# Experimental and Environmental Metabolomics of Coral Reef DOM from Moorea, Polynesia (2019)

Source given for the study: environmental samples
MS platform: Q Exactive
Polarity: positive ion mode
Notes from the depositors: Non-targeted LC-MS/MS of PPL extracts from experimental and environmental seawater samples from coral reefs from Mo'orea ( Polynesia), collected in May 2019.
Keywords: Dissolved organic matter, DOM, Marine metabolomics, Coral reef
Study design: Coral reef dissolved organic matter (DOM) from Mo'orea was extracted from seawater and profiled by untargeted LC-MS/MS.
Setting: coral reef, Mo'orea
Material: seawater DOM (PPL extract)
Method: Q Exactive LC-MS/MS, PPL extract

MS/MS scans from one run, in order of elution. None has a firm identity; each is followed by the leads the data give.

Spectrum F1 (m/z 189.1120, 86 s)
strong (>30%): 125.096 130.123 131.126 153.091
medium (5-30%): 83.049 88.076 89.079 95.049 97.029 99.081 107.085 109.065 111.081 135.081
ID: C9H17O4+; most likely C9H16O4 as [M+H]+. No structure assigned. Confidence 0.82.
Fragment ions: 83.049 = C5H7O+ (loss of C4H10O3) | 95.049 = C6H7O+ (loss of C3H10O3) | 97.029 = C5H5O2+ (loss of C4H12O2) | 99.081 = C6H11O+ (loss of C3H6O3) | 107.085 = C8H11+ (loss of CH6O4) | 109.065 = C7H9O+ (loss of C2H8O3) | 111.081 = C7H11O+ (loss of C2H6O3) | 125.096 = C8H13O+ (loss of CH2O2 + H2O) | 135.081 = C9H11O+ (loss of 3 H2O) | 153.091 = C9H13O2+ (loss of 2 H2O)

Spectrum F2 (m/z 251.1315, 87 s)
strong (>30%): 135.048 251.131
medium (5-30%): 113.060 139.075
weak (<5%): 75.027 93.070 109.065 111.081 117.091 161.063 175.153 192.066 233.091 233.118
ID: Ranked ion formulas (unconfirmed): C11H23O4S+ (score 0.78, explains 71%). If right, neutral C11H22O4S, [M+H]+. Under C11H23O4S+: peaks explained: 161.063 C7H13O2S+, 139.075 C8H11O2+, 135.048 C5H11O2S+, 117.091 C6H13O2+, 113.060 C6H9O2+, 111.081 C7H11O+, 109.065 C7H9O+, 93.070 C7H9+, 75.027 C3H7S+. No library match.

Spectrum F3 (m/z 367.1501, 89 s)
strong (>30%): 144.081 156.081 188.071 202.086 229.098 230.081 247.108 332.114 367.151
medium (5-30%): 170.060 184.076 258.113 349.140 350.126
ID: [M+H]+ of C17H22N2O7; probably 1-beta-D-Glucopyranosyl-L-tryptophan, NC(Cc1cn(C2OC(CO)C(O)C(O)C2O)c2ccccc12)C(=O)O or a near isomer. Confidence 0.75.
Fragment ions: 144.081 = C10H10N+ | 156.081 = C11H10N+ | 170.060 = C11H8NO+ (loss of C6H15NO6) | 184.076 = C12H10NO+ (loss of C5H13NO6) | 188.071 = C11H10NO2+ (loss of C6H13NO5) | 202.086 = C12H12NO2+ (loss of C5H11NO5) | 229.098 = C13H13N2O2+ (loss of C4H10O5) | 230.081 = C13H12NO3+ (loss of C4H11NO4) | 247.108 = C13H15N2O3+ (loss of C4H8O4) | 258.113 = C15H16NO3+ (loss of C2H7NO4) | 332.114 = C17H18NO6+ (loss of H2O + NH3) | 349.140 = C17H21N2O6+ (loss of H2O) | 367.151 = precursor
Candidates for C17H22N2O7 [M+H]+, with the chance of each: Tryptophan 2-C-mannoside, NC(Cc1c(C2OC(CO)C(O)C(O)C2O)[nH]c2ccccc12)C(=O)O, p=0.30 | O=C(O)C1Cc2c([nH]c3ccccc23)C(C(O)C(O)C(O)C(O)CO)N1, p=0.12 | 1-beta-D-Glucopyranosyl-L-tryptophan, NC(Cc1cn(C2OC(CO)C(O)C(O)C2O)c2ccccc12)C(=O)O, p=0.10 | not listed, p=0.48

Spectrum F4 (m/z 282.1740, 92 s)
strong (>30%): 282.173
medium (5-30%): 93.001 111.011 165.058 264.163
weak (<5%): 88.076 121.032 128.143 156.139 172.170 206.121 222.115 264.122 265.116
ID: Precursor loses H2O to 264.163. Ranked ion formulas (unconfirmed): C12H28NO4S+ (score 0.58, explains 81%). If right, neutral C12H27NO4S, [M+H]+. Under C12H28NO4S+: fragments: 264.163 C12H26NO3S+, 206.121 C9H20NO2S+, 172.170 C10H22NO+, 165.058 C6H13O3S+, 156.139 C9H18NO+, 128.143 C8H18N+, 121.032 C4H9O2S+, 111.011 C2H7O3S+, 93.001 C2H5O2S+, 88.076 C4H10NO+. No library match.

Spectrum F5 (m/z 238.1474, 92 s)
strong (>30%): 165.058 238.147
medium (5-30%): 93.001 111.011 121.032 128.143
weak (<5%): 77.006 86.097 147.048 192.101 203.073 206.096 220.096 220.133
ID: Probably not a sample metabolite as such: calcium adduct ion, CaC12H24NO+. Confidence 0.51.

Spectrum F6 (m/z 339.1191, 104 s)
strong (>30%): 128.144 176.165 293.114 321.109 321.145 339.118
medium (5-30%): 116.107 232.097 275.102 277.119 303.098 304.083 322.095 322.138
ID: Tentative composition C15H19N2O7+. Confidence 0.72.
Fragment ions: 116.107 = C6H14NO+ | 232.097 = C13H14NO3+ (loss of C2H5NO4) | 275.102 = C14H15N2O4+ (loss of CH2O2 + H2O) | 277.119 = C14H17N2O4+ (loss of CH2O3) | 293.114 = C14H17N2O5+ (loss of CH2O2) | 303.098 = C15H15N2O5+ (loss of 2 H2O) | 321.109 = C15H17N2O6+ (loss of H2O) | 339.118 = precursor

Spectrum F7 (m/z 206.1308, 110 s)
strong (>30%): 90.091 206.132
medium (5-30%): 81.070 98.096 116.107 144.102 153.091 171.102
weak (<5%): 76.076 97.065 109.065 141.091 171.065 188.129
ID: By mass alone: 153.091 C9H13O2+, 141.091 C8H13O2+, 116.107 C6H14NO+, 109.065 C7H9O+, 98.096 C6H12N+, 97.065 C6H9O+, 90.091 C4H12NO+, 81.070 C6H9+, 76.076 C3H10NO+. No confident formula. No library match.

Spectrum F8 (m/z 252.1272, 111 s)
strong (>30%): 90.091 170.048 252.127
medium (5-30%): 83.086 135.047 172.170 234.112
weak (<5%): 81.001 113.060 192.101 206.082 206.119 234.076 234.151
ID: By mass alone: 172.170 C10H22NO+, 90.091 C4H12NO+, 83.086 C6H11+. Ranked ion formulas (unconfirmed): C10H22NO4S+ (score 0.41, explains 67%). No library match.

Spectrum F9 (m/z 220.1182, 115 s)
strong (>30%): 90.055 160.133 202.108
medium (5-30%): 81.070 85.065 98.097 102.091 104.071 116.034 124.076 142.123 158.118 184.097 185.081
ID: Tentatively pantothenic acid, CC(C)(CO)C(O)C(=O)NCCC(=O)O or a related isomer (C9H17NO5, [M+H]+). Confidence 0.63.
Fragment ions: 81.070 = C6H9+ (loss of C3H9NO5) | 85.065 = C5H9O+ (loss of C4H9NO4) | 90.055 = C3H8NO2+ (loss of C6H10O3) | 98.097 = C6H12N+ (loss of C3H6O5) | 102.091 = C5H12NO+ (loss of C4H6O4) | 104.071 = C4H10NO2+ (loss of C5H8O3) | 116.034 = C4H6NO3+ (loss of C5H12O2) | 124.076 = C7H10NO+ (loss of C2H8O4) | 142.123 = C8H16NO+ (loss of CH2O4) | 158.118 = C8H16NO2+ (loss of CH2O3) | 184.097 = C9H14NO3+ (loss of 2 H2O) | 185.081 = C9H13O4+ (loss of H2O + NH3) | 202.108 = C9H16NO4+ (loss of H2O)
Candidates for C9H17NO5 [M+H]+, with the chance of each: pantothenic acid, CC(C)(CO)C(O)C(=O)NCCC(=O)O, p=0.10 | not listed, p=0.90

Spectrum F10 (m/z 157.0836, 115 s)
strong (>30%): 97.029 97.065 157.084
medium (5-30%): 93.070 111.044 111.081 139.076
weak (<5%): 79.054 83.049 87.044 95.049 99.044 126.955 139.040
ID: C6H14NaO3+; most likely C6H14O3 as [M+Na]+. No structure assigned. Another ion of the same compound would help confirm this. Confidence 0.89.
Fragment ions: 83.049 = C5H7O+ (loss of CH7NaO2) | 97.065 = C6H9O+ (loss of H5NaO2) | 157.084 = precursor

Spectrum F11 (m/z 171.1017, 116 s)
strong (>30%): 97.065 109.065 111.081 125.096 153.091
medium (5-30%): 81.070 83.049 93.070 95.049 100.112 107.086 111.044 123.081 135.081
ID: C9H15O3+; most likely C9H14O3 as [M+H]+. No structure assigned. Confidence 0.86.
Fragment ions: 81.070 = C6H9+ (loss of C3H6O3) | 83.049 = C5H7O+ (loss of C4H8O2) | 93.070 = C7H9+ (loss of C2H6O3) | 95.049 = C6H7O+ (loss of C3H8O2) | 97.065 = C6H9O+ (loss of C3H6O2) | 107.086 = C8H11+ (loss of CH2O2 + H2O) | 109.065 = C7H9O+ (loss of C2H6O2) | 111.044 = C6H7O2+ (loss of C3H8O) | 111.081 = C7H11O+ (loss of C2H4O2) | 123.081 = C8H11O+ (loss of CH4O2) | 125.096 = C8H13O+ (loss of CH2O2) | 135.081 = C9H11O+ (loss of 2 H2O) | 153.091 = C9H13O2+ (loss of H2O)

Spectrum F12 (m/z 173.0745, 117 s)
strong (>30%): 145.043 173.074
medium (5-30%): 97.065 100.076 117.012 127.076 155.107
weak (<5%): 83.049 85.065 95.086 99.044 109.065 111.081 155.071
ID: C7H13N2OS+; most likely C7H12N2OS as [M+H]+. No structure assigned. Confidence 0.76.
Fragment ions: 83.049 = C5H7O+ (loss of C2H6N2S) | 85.065 = C5H9O+ (loss of C2H4N2S) | 95.086 = C7H11+ (loss of H2N2OS) | 97.065 = C6H9O+ (loss of CH4N2S) | 100.076 = C5H10NO+ (loss of C2H3NS) | 109.065 = C7H9O+ (loss of H4N2S) | 111.081 = C7H11O+ (loss of H2N2S) | 117.012 = C3H5N2OS+ (loss of C4H8) | 145.043 = C5H9N2OS+ (loss of C2H4) | 173.074 = precursor

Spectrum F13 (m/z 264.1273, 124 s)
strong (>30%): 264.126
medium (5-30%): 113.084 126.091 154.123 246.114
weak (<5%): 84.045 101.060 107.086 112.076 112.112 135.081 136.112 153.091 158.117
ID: Tentative composition C11H22NO4S+. A better scan would help confirm this. Confidence 0.68.
Fragment ions: 84.045 = C4H6NO+ (loss of C7H16O3S) | 101.060 = C5H9O2+ (loss of C6H13NO2S) | 107.086 = C8H11+ (loss of C3H11NO4S) | 112.076 = C6H10NO+ (loss of C5H12O3S) | 112.112 = C7H14N+ (loss of C4H8O4S) | 126.091 = C7H12NO+ (loss of C4H10O3S) | 135.081 = C9H11O+ (loss of C2H11NO3S) | 136.112 = C9H14N+ (loss of C2H8O4S) | 153.091 = C9H13O2+ (loss of C2H9NO2S) | 154.123 = C9H16NO+ (loss of C2H6O3S) | 158.117 = C8H16NO2+ (loss of C3H6O2S) | 264.126 = precursor

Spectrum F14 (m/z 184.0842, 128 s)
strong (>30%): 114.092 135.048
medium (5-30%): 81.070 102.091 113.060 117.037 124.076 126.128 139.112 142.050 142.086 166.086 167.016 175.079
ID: By mass alone: 142.086 C7H12NO2+, 142.050 C6H8NO3+, 124.076 C7H10NO+, 114.092 C6H12NO+, 113.060 C6H9O2+, 102.091 C5H12NO+, 81.070 C6H9+. No confident formula. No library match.

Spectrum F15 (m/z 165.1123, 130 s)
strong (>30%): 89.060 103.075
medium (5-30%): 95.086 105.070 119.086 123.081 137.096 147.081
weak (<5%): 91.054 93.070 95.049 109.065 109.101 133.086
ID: Tentatively Triethylene glycol monomethyl ether, COCCOCCOCCO or a related isomer (C7H16O4, [M+H]+). Confidence 0.51.
Fragment ions: 89.060 = C4H9O2+ (loss of C3H8O2) | 103.075 = C5H11O2+ (loss of C2H6O2) | 133.086 = C6H13O3+ (loss of CH4O)
Candidates for C7H16O4 [M+H]+, with the chance of each: Triethylene glycol monomethyl ether, COCCOCCOCCO, p=0.10 | not listed, p=0.90
